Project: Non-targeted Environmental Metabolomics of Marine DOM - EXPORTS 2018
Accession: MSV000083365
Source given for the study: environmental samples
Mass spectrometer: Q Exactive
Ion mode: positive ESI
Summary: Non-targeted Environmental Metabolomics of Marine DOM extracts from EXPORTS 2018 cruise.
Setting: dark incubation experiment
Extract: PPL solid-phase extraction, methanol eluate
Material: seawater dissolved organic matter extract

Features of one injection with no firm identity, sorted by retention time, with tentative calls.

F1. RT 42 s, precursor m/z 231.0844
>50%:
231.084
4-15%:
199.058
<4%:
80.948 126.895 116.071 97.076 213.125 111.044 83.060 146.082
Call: Ion formula probably C8H16NaO6+. This spectrum alone may not be enough to confirm it.

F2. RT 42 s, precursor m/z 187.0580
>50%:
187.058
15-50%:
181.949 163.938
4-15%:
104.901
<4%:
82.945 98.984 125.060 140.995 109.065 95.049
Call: Ion formula probably C6H12NaO5+.

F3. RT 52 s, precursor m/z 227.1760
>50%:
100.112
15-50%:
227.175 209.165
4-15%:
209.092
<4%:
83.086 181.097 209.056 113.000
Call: Ion C12H23N2O2+, likely [M+H]+ of C12H22N2O2; structure open.
Peak assignments: 227.175 C12H23N2O2+ (precursor); 209.165 C12H21N2O+ (H2O lost); 100.112 C6H14N+ (C6H9NO2 lost)
Possible structures for C12H22N2O2 [M+H]+ (probability): 1,8-diazacyclotetradecane-2,7-dione, O=C1CCCCC(=O)NCCCCCCN1, p=0.47; other, p=0.53

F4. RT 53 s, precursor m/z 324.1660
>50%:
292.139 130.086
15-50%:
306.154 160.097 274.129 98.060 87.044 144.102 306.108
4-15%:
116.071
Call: Composition C13H26NO8+; not identified further. A better scan would help confirm this.
Peak assignments: 306.154 C13H24NO7+ (H2O lost); 292.139 C12H22NO7+ (CH4O lost); 274.129 C12H20NO6+ (CH6O2 lost); 160.097 C7H14NO3+ (C6H12O5 lost); 144.102 C7H14NO2+ (C6H12O6 lost); 130.086 C6H12NO2+ (C7H14O6 lost); 116.071 C5H10NO2+; 98.060 C5H8NO+; 87.044 C4H7O2+

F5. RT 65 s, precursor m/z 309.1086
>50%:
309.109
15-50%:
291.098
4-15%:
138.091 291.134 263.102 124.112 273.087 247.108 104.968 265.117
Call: Ion C14H17N2O6+, likely [M+H]+ of C14H16N2O6; structure open.
Peak assignments: 309.109 C14H17N2O6+ (precursor); 291.098 C14H15N2O5+ (H2O lost); 273.087 C14H13N2O4+ (2 H2O lost); 263.102 C13H15N2O4+ (CH2O2 lost); 247.108 C13H15N2O3+ (CH2O3 lost); 138.091 C8H12NO+ (C6H5NO5 lost); 124.112 C8H14N+ (C6H3NO6 lost)
Possible structures for C14H16N2O6 [M+H]+ (probability): Indicaxanthin, O=C([O-])C1=CC(=CC=[N+]2CCCC2C(=O)O)CC(C(=O)O)N1, p=0.10; other, p=0.90

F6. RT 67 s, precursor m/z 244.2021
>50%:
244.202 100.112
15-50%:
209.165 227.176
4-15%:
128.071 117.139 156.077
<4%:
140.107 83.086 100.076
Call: [M+H]+ of C12H25N3O2; best candidate, uncertain: N'-(6-aminohexyl)hexanediamide, NCCCCCCNC(=O)CCCCC(N)=O.
Peak assignments: 244.202 C12H26N3O2+ (precursor); 227.176 C12H23N2O2+ (NH3 lost); 209.165 C12H21N2O+ (H2O + NH3 lost); 128.071 C6H10NO2+ (C6H16N2 lost); 117.139 C6H17N2+ (C6H9NO2 lost); 100.112 C6H14N+ (C6H12N2O2 lost)
Possible structures for C12H25N3O2 [M+H]+ (probability): N'-(6-aminohexyl)hexanediamide, NCCCCCCNC(=O)CCCCC(N)=O, p=0.52; other, p=0.48

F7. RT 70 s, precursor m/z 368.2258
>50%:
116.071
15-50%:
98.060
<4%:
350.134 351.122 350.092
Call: Tentative formulas, best first: C20H34NO3S+, score 0.74. The first would be C20H33NO3S as [M+H]+. Assuming C20H34NO3S+: main product ions: 116.071 C5H10NO2+, 98.060 C5H8NO+.

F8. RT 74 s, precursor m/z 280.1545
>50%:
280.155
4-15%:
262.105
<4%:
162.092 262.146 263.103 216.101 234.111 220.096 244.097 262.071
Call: Composition C15H22NO4+; not identified further. A better scan would help confirm this.

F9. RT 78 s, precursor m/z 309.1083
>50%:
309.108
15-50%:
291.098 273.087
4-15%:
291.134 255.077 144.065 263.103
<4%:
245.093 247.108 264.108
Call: Ion C14H17N2O6+, likely [M+H]+ of C14H16N2O6; structure open.
Peak assignments: 309.108 C14H17N2O6+ (precursor); 291.098 C14H15N2O5+ (H2O lost); 273.087 C14H13N2O4+ (2 H2O lost); 263.103 C13H15N2O4+ (CH2O2 lost); 255.077 C14H11N2O3+ (3 H2O lost); 247.108 C13H15N2O3+ (CH2O3 lost); 144.065 C6H10NO3+ (C8H7NO3 lost)

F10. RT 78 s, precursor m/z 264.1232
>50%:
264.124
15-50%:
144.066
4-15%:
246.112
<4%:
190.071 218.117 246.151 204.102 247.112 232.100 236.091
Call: Ion C14H18NO4+, likely [M+H]+ of C14H17NO4; structure open.
Peak assignments: 264.124 C14H18NO4+ (precursor); 246.112 C14H16NO3+ (H2O lost); 236.091 C12H14NO4+ (C2H4 lost); 218.117 C13H16NO2+ (CH2O2 lost); 204.102 C12H14NO2+ (C2H4O2 lost); 144.066 C6H10NO3+ (C8H8O lost)
Possible structures for C14H17NO4 [M+H]+ (probability): 2-morpholin-4-yl-4-oxo-4-phenylbutanoic acid, O=C(CC(C(=O)O)N1CCOCC1)c1ccccc1, p=0.31; other, p=0.69

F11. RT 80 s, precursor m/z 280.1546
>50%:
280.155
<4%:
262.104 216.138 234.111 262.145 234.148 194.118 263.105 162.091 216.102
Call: Composition C15H22NO4+; not identified further.

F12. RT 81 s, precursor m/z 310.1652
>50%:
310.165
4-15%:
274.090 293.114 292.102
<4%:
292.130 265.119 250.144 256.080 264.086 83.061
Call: Ion formula probably C16H24NO5+. Another ion of the same compound would help confirm this.

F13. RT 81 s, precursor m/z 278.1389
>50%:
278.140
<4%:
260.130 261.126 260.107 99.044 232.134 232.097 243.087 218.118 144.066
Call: Ion C15H20NO4+, likely [M+H]+ of C15H19NO4; structure open.
Peak assignments: 278.140 C15H20NO4+ (precursor); 232.134 C14H18NO2+ (CH2O2 lost); 232.097 C13H14NO3+ (C2H6O lost); 218.118 C13H16NO2+ (C2H4O2 lost); 144.066 C6H10NO3+ (C9H10O lost); 99.044 C5H7O2+ (C10H13NO2 lost)

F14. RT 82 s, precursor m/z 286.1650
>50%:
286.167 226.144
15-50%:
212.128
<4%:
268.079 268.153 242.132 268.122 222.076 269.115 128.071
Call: Precursor loses C2H4O2 to 226.144. Tentative formulas, best first: C14H24NO5+, score 0.91. The first would be C14H23NO5 as [M+H]+. Assuming C14H24NO5+: assigned ions: 268.153 C14H22NO4+, 226.144 C12H20NO3+, 212.128 C11H18NO3+.

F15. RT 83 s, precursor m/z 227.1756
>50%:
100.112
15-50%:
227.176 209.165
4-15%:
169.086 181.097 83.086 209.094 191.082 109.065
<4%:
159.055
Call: Ion C12H23N2O2+, likely [M+H]+ of C12H22N2O2; structure open.
Peak assignments: 227.176 C12H23N2O2+ (precursor); 209.165 C12H21N2O+ (H2O lost); 109.065 C7H9O+ (C5H14N2O lost); 100.112 C6H14N+ (C6H9NO2 lost); 83.086 C6H11+ (C6H12N2O2 lost)
Possible structures for C12H22N2O2 [M+H]+ (probability): 1,8-diazacyclotetradecane-2,7-dione, O=C1CCCCC(=O)NCCCCCCN1, p=0.46; other, p=0.54

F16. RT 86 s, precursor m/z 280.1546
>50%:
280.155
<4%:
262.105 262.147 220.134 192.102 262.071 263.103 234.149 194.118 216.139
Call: Composition C15H22NO4+; not identified further.
Peak assignments: 280.155 C15H22NO4+ (precursor); 234.149 C14H20NO2+ (CH2O2 lost); 220.134 C13H18NO2+ (C2H4O2 lost); 216.139 C14H18NO+ (CH2O2 + H2O lost); 194.118 C11H16NO2+ (C4H6O2 lost); 192.102 C11H14NO2+ (C4H8O2 lost)

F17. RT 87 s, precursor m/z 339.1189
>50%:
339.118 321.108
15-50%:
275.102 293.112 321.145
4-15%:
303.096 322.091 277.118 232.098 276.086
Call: Ion C15H19N2O7+, likely [M+H]+ of C15H18N2O7; structure open.
Peak assignments: 339.118 C15H19N2O7+ (precursor); 321.108 C15H17N2O6+ (H2O lost); 293.112 C14H17N2O5+ (CH2O2 lost); 277.118 C14H17N2O4+ (CH2O3 lost); 232.098 C13H14NO3+ (C2H5NO4 lost)

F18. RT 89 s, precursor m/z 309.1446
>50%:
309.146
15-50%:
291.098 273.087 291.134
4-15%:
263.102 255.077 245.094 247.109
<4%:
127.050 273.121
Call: Composition C15H21N2O5+; not identified further. A better scan would help confirm this.

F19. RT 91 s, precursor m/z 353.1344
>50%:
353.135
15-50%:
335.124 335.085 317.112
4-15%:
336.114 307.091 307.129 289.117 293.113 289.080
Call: Ion formula probably C16H21N2O7+.
Peak assignments: 353.135 C16H21N2O7+ (precursor); 335.124 C16H19N2O6+ (H2O lost); 307.129 C15H19N2O5+ (CH2O2 lost); 293.113 C14H17N2O5+ (C2H4O2 lost); 289.117 C12H19NO7+•

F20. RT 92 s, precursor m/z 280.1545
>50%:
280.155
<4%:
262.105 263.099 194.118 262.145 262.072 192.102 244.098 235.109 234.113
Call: Composition C15H22NO4+; not identified further.
Peak assignments: 280.155 C15H22NO4+ (precursor); 234.113 C13H16NO3+ (C2H6O lost); 194.118 C11H16NO2+ (C4H6O2 lost); 192.102 C11H14NO2+ (C4H8O2 lost)

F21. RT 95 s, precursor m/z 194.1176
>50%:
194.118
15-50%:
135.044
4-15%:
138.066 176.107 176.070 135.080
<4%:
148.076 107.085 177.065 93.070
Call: Ion C11H16NO2+, likely [M+H]+ of C11H15NO2; structure open.
Peak assignments: 194.118 C11H16NO2+ (precursor); 176.107 C11H14NO+ (H2O lost); 148.076 C9H10NO+ (C2H6O lost); 135.080 C9H11O+ (C2H5NO lost); 135.044 C8H7O2+ (C3H9N lost); 107.085 C8H11+ (C3H5NO2 lost); 93.070 C7H9+ (C4H7NO2 lost)

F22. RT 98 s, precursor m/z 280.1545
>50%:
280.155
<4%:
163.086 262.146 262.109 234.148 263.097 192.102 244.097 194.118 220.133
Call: Composition C15H22NO4+; not identified further.
Peak assignments: 280.155 C15H22NO4+ (precursor); 234.148 C14H20NO2+ (CH2O2 lost); 220.133 C13H18NO2+ (C2H4O2 lost); 194.118 C11H16NO2+ (C4H6O2 lost); 192.102 C11H14NO2+ (C4H8O2 lost)

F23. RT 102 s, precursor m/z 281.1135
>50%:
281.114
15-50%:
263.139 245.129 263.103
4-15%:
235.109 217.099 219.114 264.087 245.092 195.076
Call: Composition C13H17N2O5+; not identified further. A better scan would help confirm this.

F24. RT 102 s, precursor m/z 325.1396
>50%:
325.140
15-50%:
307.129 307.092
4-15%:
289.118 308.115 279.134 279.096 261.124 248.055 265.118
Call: Ion C15H21N2O6+, likely [M+H]+ of C15H20N2O6; structure open.
Peak assignments: 325.140 C15H21N2O6+ (precursor); 307.129 C15H19N2O5+ (H2O lost); 289.118 C15H17N2O4+ (2 H2O lost); 279.134 C14H19N2O4+ (CH2O2 lost); 265.118 C13H17N2O4+ (C2H4O2 lost); 261.124 C14H17N2O3+ (CH2O2 + H2O lost); 248.055 C12H10NO5+ (C3H11NO lost)

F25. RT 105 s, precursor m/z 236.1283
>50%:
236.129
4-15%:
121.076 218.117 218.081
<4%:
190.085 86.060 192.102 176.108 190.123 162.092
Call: Composition C13H18NO3+; not identified further.
Peak assignments: 236.129 C13H18NO3+ (precursor); 218.117 C13H16NO2+ (H2O lost); 192.102 C11H14NO2+ (C2H4O lost); 190.123 C12H16NO+ (CH2O2 lost); 190.085 C11H12NO2+ (C2H6O lost); 176.108 C11H14NO+ (C2H4O2 lost); 162.092 C10H12NO+ (C3H6O2 lost); 86.060 C4H8NO+ (C9H10O2 lost)

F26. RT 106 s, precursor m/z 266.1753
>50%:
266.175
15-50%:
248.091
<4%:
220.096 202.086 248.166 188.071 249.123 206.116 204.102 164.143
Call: Composition C15H24NO3+; not identified further.

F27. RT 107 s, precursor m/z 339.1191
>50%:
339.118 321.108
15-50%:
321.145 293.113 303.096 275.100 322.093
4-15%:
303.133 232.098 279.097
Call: Ion C15H19N2O7+, likely [M+H]+ of C15H18N2O7; structure open.
Peak assignments: 339.118 C15H19N2O7+ (precursor); 322.093 C15H16NO7+ (NH3 lost); 321.108 C15H17N2O6+ (H2O lost); 293.113 C14H17N2O5+ (CH2O2 lost); 279.097 C13H15N2O5+ (C2H4O2 lost); 275.100 C11H17NO7+•; 232.098 C13H14NO3+ (C2H5NO4 lost)

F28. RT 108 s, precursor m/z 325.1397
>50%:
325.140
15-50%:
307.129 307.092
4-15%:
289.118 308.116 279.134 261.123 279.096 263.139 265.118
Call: Ion C15H21N2O6+, likely [M+H]+ of C15H20N2O6; structure open.
Peak assignments: 325.140 C15H21N2O6+ (precursor); 307.129 C15H19N2O5+ (H2O lost); 289.118 C15H17N2O4+ (2 H2O lost); 279.134 C14H19N2O4+ (CH2O2 lost); 265.118 C13H17N2O4+ (C2H4O2 lost); 263.139 C14H19N2O3+ (CH2O3 lost); 261.123 C14H17N2O3+ (CH2O2 + H2O lost)

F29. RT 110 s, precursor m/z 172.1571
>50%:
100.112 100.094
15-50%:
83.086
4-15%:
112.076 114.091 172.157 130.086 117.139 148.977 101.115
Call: Low-mass fragments fit 117.139 C6H17N2+, 114.091 C6H12NO+, 100.112 C6H14N+.

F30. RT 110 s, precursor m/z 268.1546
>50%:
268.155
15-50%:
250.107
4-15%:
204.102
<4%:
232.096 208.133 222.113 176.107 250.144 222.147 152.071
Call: Composition C14H22NO4+; not identified further.

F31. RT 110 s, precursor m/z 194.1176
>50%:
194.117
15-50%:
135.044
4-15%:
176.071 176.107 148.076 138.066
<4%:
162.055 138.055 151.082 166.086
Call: Ion C11H16NO2+, likely [M+H]+ of C11H15NO2; structure open. A better scan would help confirm this.
Peak assignments: 194.117 C11H16NO2+ (precursor); 176.107 C11H14NO+ (H2O lost); 166.086 C9H12NO2+ (C2H4 lost); 148.076 C9H10NO+ (C2H6O lost); 138.055 C7H8NO2+ (C4H8 lost); 135.044 C8H7O2+ (C3H9N lost)

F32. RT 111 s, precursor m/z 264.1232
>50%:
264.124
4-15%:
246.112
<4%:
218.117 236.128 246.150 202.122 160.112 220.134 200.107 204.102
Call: Composition C14H18NO4+; not identified further.
Peak assignments: 264.124 C14H18NO4+ (precursor); 236.128 C13H18NO3+ (CO lost); 220.134 C13H18NO2+ (CO2 lost); 218.117 C13H16NO2+ (CH2O2 lost); 204.102 C12H14NO2+ (C2H4O2 lost); 202.122 C13H16NO+ (CH2O3 lost); 200.107 C13H14NO+ (CH2O2 + H2O lost); 160.112 C11H14N+ (C3H4O4 lost)

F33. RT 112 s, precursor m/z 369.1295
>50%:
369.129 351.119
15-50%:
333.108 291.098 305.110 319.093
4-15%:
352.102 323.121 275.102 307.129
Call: Ion C16H21N2O8+, likely [M+H]+ of C16H20N2O8; structure open.
Peak assignments: 369.129 C16H21N2O8+ (precursor); 352.102 C16H18NO8+ (NH3 lost); 351.119 C16H19N2O7+ (H2O lost); 333.108 C16H17N2O6+ (2 H2O lost); 319.093 C15H15N2O6+ (CH6O2 lost); 307.129 C15H19N2O5+ (CH2O3 lost); 305.110 C12H19NO8+•; 291.098 C14H15N2O5+ (C2H6O3 lost)

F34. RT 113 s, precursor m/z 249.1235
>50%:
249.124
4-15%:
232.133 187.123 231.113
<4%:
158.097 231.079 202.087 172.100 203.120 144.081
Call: Ion C13H17N2O3+, likely [M+H]+ of C13H16N2O3; structure open.
Peak assignments: 249.124 C13H17N2O3+ (precursor); 231.113 C13H15N2O2+ (H2O lost); 202.087 C12H12NO2+ (CH5NO lost); 187.123 C12H15N2+ (CH2O3 lost); 172.100 C11H12N2+•; 158.097 C11H12N+ (C2H5NO3 lost); 144.081 C10H10N+ (C3H7NO3 lost)
